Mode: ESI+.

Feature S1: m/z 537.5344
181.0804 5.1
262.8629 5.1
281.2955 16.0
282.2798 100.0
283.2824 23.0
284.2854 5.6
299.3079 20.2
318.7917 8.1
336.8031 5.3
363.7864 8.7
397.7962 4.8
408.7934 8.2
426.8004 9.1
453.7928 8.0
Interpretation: Tentatively N-[2-(hexadecanoylamino)ethyl]hexadecanamide, CCCCCCCCCCCCCCCC(=O)NCCNC(=O)CCCCCCCCCCCCCCC or a related isomer (C34H68N2O2, [M+H]+). Retention time: 11.4 min.
Possible structures for C34H68N2O2 [M+H]+ (probability): N-[2-(hexadecanoylamino)ethyl]hexadecanamide, CCCCCCCCCCCCCCCC(=O)NCCNC(=O)CCCCCCCCCCCCCCC: 63% | something else: 37%
Fragment ions: 281.2955 C18H37N2+ | 282.2798 C18H36NO+

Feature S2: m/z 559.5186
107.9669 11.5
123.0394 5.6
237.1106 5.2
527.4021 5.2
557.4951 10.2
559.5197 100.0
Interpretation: Ion formula probably C34H68N2NaO2+. This ion alone may not settle the call. Retention time: 11.7 min.

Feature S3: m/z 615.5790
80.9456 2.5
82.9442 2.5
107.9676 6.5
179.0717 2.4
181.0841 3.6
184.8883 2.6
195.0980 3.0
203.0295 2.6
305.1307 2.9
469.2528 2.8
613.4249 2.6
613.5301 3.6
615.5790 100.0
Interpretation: Ion formula probably C38H76N2NaO2+. This ion alone may not settle the call. Retention time: 11.7 min.

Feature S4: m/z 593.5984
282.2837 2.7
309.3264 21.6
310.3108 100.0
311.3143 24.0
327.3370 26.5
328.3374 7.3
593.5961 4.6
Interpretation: [M+H]+ of C38H76N2O2; probably CCCCCCCCCCCCCCCCCC(=O)NCCNC(=O)CCCCCCCCCCCCCCCCC or a near isomer. Retention time: 11.8 min.
Possible structures for C38H76N2O2 [M+H]+ (probability): CCCCCCCCCCCCCCCCCC(=O)NCCNC(=O)CCCCCCCCCCCCCCCCC: 75% | something else: 25%
Fragment ions: 309.3264 C20H41N2+ | 310.3108 C20H40NO+ | 327.3370 C20H43N2O+ | 593.5961 precursor

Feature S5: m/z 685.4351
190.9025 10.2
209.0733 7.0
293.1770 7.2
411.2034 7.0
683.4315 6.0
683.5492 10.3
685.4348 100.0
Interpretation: Composition C42H63NaO4P+; not identified further. This ion alone may not settle the call. Retention time: 11.8 min.

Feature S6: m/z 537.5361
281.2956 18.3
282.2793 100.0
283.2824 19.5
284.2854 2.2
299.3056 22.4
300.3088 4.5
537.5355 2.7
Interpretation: Tentatively N-[2-(hexadecanoylamino)ethyl]hexadecanamide, CCCCCCCCCCCCCCCC(=O)NCCNC(=O)CCCCCCCCCCCCCCC or a related isomer (C34H68N2O2, [M+H]+). Retention time: 11.9 min.
Possible structures for C34H68N2O2 [M+H]+ (probability): N-[2-(hexadecanoylamino)ethyl]hexadecanamide, CCCCCCCCCCCCCCCC(=O)NCCNC(=O)CCCCCCCCCCCCCCC: 68% | something else: 32%
Fragment ions: 281.2956 C18H37N2+ | 282.2793 C18H36NO+ | 299.3056 C18H39N2O+ | 537.5355 precursor

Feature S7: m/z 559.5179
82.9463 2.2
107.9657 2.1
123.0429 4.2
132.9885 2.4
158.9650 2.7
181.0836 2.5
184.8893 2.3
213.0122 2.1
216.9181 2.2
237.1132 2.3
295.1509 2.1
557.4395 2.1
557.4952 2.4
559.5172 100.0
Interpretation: Likely inorganic or metal-containing ion. This scan alone may not settle the call. Retention time: 12.5 min.

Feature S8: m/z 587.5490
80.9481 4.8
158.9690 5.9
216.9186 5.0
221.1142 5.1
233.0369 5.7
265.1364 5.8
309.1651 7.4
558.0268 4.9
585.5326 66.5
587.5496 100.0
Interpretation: Likely inorganic or metal-containing ion. This scan alone may not settle the call. Retention time: 12.5 min.

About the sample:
Organism: Homo sapiens
Acquired on: maXis
Preparation in this study: Plasma extracts analysed by reversed-phase C18 LC-MS/MS on a maXis QTOF in positive mode.
Method: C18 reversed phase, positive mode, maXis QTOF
Material: blood plasma
Study: ONR - Human-Plasma - QTOF
Keywords: human, plasma
